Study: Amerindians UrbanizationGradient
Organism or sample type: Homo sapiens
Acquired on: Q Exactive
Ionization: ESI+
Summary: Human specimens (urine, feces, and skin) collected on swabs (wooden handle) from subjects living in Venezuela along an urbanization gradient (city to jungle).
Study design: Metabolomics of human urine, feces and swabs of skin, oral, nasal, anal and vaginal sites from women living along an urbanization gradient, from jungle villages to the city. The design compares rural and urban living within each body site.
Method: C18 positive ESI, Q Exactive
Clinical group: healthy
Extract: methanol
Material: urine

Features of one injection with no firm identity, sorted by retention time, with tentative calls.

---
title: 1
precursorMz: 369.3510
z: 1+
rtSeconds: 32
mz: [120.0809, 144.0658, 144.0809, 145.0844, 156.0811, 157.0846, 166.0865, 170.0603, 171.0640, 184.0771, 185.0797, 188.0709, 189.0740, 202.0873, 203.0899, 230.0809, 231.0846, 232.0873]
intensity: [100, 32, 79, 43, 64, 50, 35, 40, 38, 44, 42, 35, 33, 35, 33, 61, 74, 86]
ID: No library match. No confident formula. Fragments with one fitting formula: 156.0811 C11H10N+, 144.0809 C10H10N+, 144.0658 C6H10NO3+, 120.0809 C8H10N+. Often a marker: 120.0809 (phenylalanine immonium); isomers are possible.

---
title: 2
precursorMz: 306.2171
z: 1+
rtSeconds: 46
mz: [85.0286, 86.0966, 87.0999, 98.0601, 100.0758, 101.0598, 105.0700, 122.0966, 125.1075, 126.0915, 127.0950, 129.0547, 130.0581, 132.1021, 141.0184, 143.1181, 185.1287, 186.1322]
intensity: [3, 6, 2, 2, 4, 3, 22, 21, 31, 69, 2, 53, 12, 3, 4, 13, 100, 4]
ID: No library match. No confident formula. Fragments with one fitting formula: 143.1181 C7H15N2O+, 126.0915 C7H12NO+, 125.1075 C7H13N2+, 122.0966 C8H12N+, 105.0700 C8H9+, 86.0966 C5H12N+.

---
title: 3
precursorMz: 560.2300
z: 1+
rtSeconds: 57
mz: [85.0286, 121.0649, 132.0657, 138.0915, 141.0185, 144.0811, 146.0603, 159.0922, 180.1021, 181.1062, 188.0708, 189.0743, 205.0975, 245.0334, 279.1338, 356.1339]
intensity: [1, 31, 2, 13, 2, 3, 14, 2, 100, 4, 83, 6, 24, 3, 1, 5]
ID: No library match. No confident formula. Fragments with one fitting formula: 138.0915 C8H12NO+, 121.0649 C8H9O+.

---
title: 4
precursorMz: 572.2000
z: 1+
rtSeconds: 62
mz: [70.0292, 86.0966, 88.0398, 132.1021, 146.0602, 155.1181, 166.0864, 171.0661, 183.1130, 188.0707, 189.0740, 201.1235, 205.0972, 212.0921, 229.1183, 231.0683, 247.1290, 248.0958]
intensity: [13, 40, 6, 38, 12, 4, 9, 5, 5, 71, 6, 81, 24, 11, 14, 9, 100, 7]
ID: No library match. Candidate ion formulas, none certain: C24H35N3O11P+ 0.17. Fragments with one fitting formula: 132.1021 C6H14NO2+, 88.0398 C3H6NO2+, 86.0966 C5H12N+, 70.0292 C3H4NO+. Often a marker: 86.0966 (leucine or isoleucine immonium); isomers are possible.

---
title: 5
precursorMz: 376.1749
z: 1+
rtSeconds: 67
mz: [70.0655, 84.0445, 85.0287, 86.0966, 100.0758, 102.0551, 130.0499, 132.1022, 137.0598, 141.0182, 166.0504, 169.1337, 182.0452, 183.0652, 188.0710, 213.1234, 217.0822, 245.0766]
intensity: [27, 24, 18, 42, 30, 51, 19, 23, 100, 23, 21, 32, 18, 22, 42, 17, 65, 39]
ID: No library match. No confident formula. Fragments with one fitting formula: 169.1337 C9H17N2O+, 132.1022 C6H14NO2+, 130.0499 C5H8NO3+, 102.0551 C4H8NO2+, 100.0758 C5H10NO+, 86.0966 C5H12N+, 85.0287 C4H5O2+, 84.0445 C4H6NO+, 70.0655 C4H8N+. Often a marker: 86.0966 (leucine or isoleucine immonium), 84.0445 (glutamate or glutamine fragment), 70.0655 (proline immonium); isomers are possible.

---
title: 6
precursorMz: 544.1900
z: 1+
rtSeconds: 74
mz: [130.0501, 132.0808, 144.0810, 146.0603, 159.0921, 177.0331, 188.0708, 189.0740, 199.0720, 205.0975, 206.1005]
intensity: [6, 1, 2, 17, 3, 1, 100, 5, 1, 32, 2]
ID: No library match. Candidate ion formulas, none certain: C30H30N3O5S+ 0.09. Fragments with one fitting formula: 130.0501 C5H8NO3+.

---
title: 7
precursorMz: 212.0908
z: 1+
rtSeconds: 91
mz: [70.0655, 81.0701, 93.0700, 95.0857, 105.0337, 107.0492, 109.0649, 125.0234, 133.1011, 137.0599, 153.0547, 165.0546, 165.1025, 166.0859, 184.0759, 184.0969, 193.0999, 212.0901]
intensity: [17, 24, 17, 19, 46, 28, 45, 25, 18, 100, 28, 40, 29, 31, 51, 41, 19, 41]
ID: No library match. No confident formula. Precursor loses CO to 184.0969, CH2O2 to 166.0859, C2H5NO2 to 137.0599. Fragments with one fitting formula: 153.0547 C8H9O3+, 133.1011 C10H13+, 125.0234 C6H5O3+, 109.0649 C7H9O+, 107.0492 C7H7O+, 95.0857 C7H11+, 93.0700 C7H9+, 81.0701 C6H9+, 70.0655 C4H8N+. Often a marker: 70.0655 (proline immonium); isomers are possible.

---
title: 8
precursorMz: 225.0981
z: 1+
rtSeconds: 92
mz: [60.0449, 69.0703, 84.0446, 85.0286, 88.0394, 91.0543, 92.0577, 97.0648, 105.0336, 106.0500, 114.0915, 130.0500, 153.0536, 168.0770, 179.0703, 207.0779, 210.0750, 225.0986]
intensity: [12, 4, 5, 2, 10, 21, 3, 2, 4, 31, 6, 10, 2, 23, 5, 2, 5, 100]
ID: Best ion formula, uncertain: C9H13N4O3+. The call may need more than this one scan.
Ranked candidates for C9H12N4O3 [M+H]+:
Theacrine, Cn1c(=O)c2c(n(C)c1=O)n(C)c(=O)n2C (0.39)
none of these (0.61)
Fragment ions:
60.0449: C2H6NO+
69.0703: C5H9+
84.0446: C4H6NO+
85.0286: C4H5O2+
88.0394: C3H6NO2+
91.0543: C7H7+
97.0648: C6H9O+
105.0336: C7H5O+
106.0500: C3H8NO3+
114.0915: C6H12NO+
130.0500: C5H8NO3+
168.0770: C7H10N3O2+
210.0750: C8H10N4O3+•
225.0986: C9H13N4O3+ (precursor)

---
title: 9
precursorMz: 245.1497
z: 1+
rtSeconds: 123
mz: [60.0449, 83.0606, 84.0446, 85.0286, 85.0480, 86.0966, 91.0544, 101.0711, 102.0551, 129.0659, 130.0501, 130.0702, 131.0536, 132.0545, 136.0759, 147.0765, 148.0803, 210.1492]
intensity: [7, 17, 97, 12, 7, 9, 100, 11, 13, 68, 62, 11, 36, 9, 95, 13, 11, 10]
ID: Tentatively hexanoylglutamine, CCCCCC(=O)NC(CCC(N)=O)C(=O)O or a related isomer (C11H20N2O4, [M+H]+).
Ranked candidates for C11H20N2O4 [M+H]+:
hexanoylglutamine, CCCCCC(=O)NC(CCC(N)=O)C(=O)O (0.09)
isocaproylglutamine, CC(C)CCC(=O)NC(CCC(N)=O)C(=O)O (0.03)
none of these (0.88)
Fragment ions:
60.0449: C2H6NO+
83.0606: C4H7N2+
84.0446: C4H6NO+
85.0286: C4H5O2+
86.0966: C5H12N+
91.0544: C7H7+
101.0711: C4H9N2O+
102.0551: C4H8NO2+
129.0659: C5H9N2O2+
130.0501: C5H8NO3+
136.0759: C8H10NO+
147.0765: C5H11N2O3+

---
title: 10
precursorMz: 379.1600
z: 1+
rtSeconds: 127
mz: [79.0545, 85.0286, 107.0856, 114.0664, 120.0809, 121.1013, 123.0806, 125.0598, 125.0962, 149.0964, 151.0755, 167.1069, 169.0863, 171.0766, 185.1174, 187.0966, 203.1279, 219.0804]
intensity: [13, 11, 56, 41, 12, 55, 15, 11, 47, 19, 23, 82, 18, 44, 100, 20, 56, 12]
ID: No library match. No confident formula. Precursor loses C6H8O6 to 203.1279. Fragments with one fitting formula: 171.0766 C7H11N2O3+, 149.0964 C10H13O+, 125.0962 C8H13O+, 125.0598 C7H9O2+, 123.0806 C8H11O+, 121.1013 C9H13+, 120.0809 C8H10N+, 114.0664 C4H8N3O+, 107.0856 C8H11+, 85.0286 C4H5O2+, 79.0545 C6H7+.

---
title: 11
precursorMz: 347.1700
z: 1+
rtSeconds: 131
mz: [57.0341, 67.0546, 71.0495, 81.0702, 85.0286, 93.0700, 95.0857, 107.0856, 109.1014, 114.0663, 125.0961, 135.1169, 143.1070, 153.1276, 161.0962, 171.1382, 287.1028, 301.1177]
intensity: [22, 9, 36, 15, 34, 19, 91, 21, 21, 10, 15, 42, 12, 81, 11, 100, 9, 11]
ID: Likely formula C16H26O8 ([M+H]+, ion C16H27O8+).
Fragment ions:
57.0341: C3H5O+
67.0546: C5H7+
71.0495: C4H7O+
81.0702: C6H9+
85.0286: C4H5O2+
93.0700: C7H9+
95.0857: C7H11+
107.0856: C8H11+
109.1014: C8H13+
125.0961: C8H13O+
135.1169: C10H15+
143.1070: C8H15O2+
153.1276: C10H17O+
161.0962: C11H13O+
171.1382: C10H19O2+

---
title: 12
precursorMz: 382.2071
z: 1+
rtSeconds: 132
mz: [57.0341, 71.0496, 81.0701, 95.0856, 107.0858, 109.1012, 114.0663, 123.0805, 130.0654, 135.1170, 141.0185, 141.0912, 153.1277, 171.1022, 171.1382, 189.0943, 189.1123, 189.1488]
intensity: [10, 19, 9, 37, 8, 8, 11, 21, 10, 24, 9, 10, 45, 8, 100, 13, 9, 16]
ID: Best ion formula, uncertain: C16H32NO9+.
Fragment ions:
57.0341: C3H5O+
71.0496: C4H7O+
81.0701: C6H9+
95.0856: C7H11+
107.0858: C8H11+
109.1012: C8H13+
123.0805: C8H11O+
135.1170: C10H15+
141.0185: C6H5O4+
141.0912: C8H13O2+
153.1277: C10H17O+
171.1022: C9H15O3+
171.1382: C10H19O2+
189.1123: C9H17O4+
189.1488: C10H21O3+

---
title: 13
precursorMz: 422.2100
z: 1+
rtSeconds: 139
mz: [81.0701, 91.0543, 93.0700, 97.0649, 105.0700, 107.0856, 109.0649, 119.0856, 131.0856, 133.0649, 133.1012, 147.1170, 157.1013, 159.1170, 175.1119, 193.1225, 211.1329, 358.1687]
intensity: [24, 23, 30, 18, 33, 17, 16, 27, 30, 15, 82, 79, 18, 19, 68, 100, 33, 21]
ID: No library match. No confident formula. Fragments with one fitting formula: 159.1170 C12H15+, 157.1013 C12H13+, 147.1170 C11H15+, 133.1012 C10H13+, 131.0856 C10H11+, 119.0856 C9H11+, 109.0649 C7H9O+, 107.0856 C8H11+, 105.0700 C8H9+, 97.0649 C6H9O+, 93.0700 C7H9+, 91.0543 C7H7+, 81.0701 C6H9+. Often a marker: 91.0543 (benzyl or tropylium); isomers are possible.

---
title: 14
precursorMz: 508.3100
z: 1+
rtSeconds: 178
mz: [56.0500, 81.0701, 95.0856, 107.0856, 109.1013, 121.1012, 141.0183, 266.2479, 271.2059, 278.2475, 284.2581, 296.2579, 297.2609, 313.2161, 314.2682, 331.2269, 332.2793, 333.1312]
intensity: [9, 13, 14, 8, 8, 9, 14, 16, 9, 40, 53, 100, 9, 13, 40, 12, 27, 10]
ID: Likely formula C24H45NO10 ([M+H]+, ion C24H46NO10+).
Fragment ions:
56.0500: C3H6N+
81.0701: C6H9+
95.0856: C7H11+
107.0856: C8H11+
109.1013: C8H13+
121.1012: C9H13+
141.0183: C6H5O4+
266.2479: C17H32NO+
271.2059: C19H27O+
278.2475: C18H32NO+
284.2581: C17H34NO2+
296.2579: C18H34NO2+
313.2161: C21H29O2+
314.2682: C18H36NO3+
331.2269: C21H31O3+
332.2793: C18H38NO4+

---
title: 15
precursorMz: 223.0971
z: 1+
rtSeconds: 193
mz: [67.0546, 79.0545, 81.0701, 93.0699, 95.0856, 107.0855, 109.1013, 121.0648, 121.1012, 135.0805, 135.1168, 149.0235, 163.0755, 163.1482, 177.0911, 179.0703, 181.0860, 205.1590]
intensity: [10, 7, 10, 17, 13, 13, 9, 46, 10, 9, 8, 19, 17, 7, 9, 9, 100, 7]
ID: Likely formula C12H14O4 ([M+H]+, ion C12H15O4+).
Fragment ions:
67.0546: C5H7+
79.0545: C6H7+
81.0701: C6H9+
93.0699: C7H9+
95.0856: C7H11+
107.0855: C8H11+
109.1013: C8H13+
121.0648: C8H9O+
121.1012: C9H13+
135.0805: C9H11O+
135.1168: C10H15+
149.0235: C8H5O3+
163.0755: C10H11O2+
177.0911: C11H13O2+
179.0703: C10H11O3+
181.0860: C10H13O3+

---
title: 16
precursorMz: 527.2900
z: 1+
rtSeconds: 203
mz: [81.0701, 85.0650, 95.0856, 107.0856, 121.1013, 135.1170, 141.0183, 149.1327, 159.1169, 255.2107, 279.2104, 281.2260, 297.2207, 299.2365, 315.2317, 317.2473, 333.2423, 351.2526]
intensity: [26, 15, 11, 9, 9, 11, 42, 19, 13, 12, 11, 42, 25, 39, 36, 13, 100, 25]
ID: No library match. Candidate ion formulas, none certain: C33H39N2O4+ 0.21. Fragments with one fitting formula: 159.1169 C12H15+, 149.1327 C11H17+, 135.1170 C10H15+, 121.1013 C9H13+, 107.0856 C8H11+, 95.0856 C7H11+, 85.0650 C5H9O+, 81.0701 C6H9+.

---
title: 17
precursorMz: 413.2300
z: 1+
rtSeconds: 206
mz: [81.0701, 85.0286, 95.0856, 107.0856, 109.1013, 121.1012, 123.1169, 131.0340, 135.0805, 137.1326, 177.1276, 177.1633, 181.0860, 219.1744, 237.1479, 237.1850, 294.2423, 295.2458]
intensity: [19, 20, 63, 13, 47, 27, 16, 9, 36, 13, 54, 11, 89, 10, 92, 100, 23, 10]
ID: Best ion formula, uncertain: C23H34NaO5+.
Fragment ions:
81.0701: C6H9+
85.0286: C4H5O2+
95.0856: C7H11+
107.0856: C8H11+
109.1013: C8H13+
121.1012: C9H13+
123.1169: C9H15+
131.0340: C5H7O4+
135.0805: C9H11O+
137.1326: C10H17+
177.1276: C12H17O+
177.1633: C13H21+
181.0860: C10H13O3+
219.1744: C15H23O+
237.1479: C14H21O3+
237.1850: C15H25O2+

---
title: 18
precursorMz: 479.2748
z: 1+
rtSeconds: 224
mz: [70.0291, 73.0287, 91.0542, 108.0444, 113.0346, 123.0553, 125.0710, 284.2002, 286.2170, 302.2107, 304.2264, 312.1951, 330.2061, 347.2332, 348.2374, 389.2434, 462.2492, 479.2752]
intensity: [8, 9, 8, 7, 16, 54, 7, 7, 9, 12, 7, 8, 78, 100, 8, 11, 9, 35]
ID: Best ion formula, uncertain: C25H39N2O7+. A better scan would help confirm this.
Fragment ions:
70.0291: C3H4NO+
73.0287: C3H5O2+
91.0542: C7H7+
108.0444: C6H6NO+
113.0346: C4H5N2O2+
123.0553: C6H7N2O+
125.0710: C6H9N2O+
284.2002: C19H26NO+
286.2170: C19H28NO+
302.2107: C19H28NO2+
304.2264: C19H30NO2+
312.1951: C20H26NO2+
330.2061: C20H28NO3+
347.2332: C20H31N2O3+
389.2434: C22H33N2O4+
462.2492: C25H36NO7+
479.2752: C25H39N2O7+ (precursor)

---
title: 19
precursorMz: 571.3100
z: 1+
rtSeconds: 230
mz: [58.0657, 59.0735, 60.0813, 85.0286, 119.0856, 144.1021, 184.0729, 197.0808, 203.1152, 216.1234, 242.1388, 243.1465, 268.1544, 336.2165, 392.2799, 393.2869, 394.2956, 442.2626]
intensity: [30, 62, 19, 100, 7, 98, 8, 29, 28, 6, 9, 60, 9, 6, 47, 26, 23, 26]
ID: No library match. No confident formula. Fragments with one fitting formula: 144.1021 C7H14NO2+, 119.0856 C9H11+, 85.0286 C4H5O2+, 60.0813 C3H10N+, 58.0657 C3H8N+. Often a marker: 85.0286 (the acylcarnitine marker); isomers are possible.

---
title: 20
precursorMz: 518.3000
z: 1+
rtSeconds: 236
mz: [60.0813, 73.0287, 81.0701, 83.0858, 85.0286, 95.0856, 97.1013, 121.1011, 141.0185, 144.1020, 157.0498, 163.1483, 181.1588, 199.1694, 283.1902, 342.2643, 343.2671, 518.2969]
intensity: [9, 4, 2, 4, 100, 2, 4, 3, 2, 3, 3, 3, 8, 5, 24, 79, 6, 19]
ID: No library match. Candidate ion formulas, none certain: C22H48NO10S+ 0.08. Fragments with one fitting formula: 85.0286 C4H5O2+, 60.0813 C3H10N+. Often a marker: 85.0286 (the acylcarnitine marker); isomers are possible.

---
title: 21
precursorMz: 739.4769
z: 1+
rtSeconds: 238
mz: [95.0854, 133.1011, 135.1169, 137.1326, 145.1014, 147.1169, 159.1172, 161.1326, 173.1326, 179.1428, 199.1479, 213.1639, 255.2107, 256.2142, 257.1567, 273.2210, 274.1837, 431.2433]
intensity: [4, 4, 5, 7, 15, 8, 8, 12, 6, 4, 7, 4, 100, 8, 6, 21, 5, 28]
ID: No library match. Candidate ion formulas, none certain: C36H71N2O11S+ 0.15. Fragments with one fitting formula: 173.1326 C13H17+, 161.1326 C12H17+, 159.1172 C12H15+, 147.1169 C11H15+, 145.1014 C11H13+, 137.1326 C10H17+.

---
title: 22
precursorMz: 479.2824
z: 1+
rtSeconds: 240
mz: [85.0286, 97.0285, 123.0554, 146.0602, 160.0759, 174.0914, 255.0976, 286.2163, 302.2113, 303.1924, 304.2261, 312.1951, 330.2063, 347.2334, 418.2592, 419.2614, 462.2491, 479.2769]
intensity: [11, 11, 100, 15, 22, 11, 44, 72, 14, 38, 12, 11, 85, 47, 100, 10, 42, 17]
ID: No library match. No confident formula. Fragments with one fitting formula: 123.0554 C6H7N2O+, 97.0285 C5H5O2+, 85.0286 C4H5O2+.

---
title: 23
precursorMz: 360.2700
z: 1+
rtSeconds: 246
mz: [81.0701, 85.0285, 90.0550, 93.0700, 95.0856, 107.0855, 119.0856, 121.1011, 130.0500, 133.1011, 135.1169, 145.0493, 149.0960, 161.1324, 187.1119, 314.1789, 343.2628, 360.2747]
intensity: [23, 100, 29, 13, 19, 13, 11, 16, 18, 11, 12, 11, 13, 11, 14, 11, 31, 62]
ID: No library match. No confident formula. Fragments with one fitting formula: 161.1324 C12H17+, 135.1169 C10H15+, 133.1011 C10H13+, 130.0500 C5H8NO3+, 121.1011 C9H13+, 119.0856 C9H11+, 107.0855 C8H11+, 95.0856 C7H11+, 93.0700 C7H9+, 90.0550 C3H8NO2+, 85.0285 C4H5O2+, 81.0701 C6H9+.

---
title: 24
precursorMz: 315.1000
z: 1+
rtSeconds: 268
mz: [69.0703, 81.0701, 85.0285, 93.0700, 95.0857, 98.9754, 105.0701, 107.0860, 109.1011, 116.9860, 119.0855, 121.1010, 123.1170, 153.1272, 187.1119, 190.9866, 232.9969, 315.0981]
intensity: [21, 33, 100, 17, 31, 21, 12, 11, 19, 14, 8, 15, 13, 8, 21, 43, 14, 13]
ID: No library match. No confident formula. Fragments with one fitting formula: 123.1170 C9H15+, 121.1010 C9H13+, 119.0855 C9H11+, 109.1011 C8H13+, 107.0860 C8H11+, 105.0701 C8H9+, 95.0857 C7H11+, 93.0700 C7H9+, 85.0285 C4H5O2+, 81.0701 C6H9+, 69.0703 C5H9+.

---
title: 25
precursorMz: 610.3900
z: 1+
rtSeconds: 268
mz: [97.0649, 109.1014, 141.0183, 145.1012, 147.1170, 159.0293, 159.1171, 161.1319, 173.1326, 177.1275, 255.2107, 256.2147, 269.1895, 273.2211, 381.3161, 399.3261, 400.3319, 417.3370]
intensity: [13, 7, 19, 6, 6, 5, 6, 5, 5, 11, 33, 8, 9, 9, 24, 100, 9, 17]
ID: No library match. Candidate ion formulas, none certain: C40H52NO4+ 0.44. Fragments with one fitting formula: 173.1326 C13H17+, 159.1171 C12H15+, 147.1170 C11H15+, 145.1012 C11H13+, 109.1014 C8H13+, 97.0649 C6H9O+.
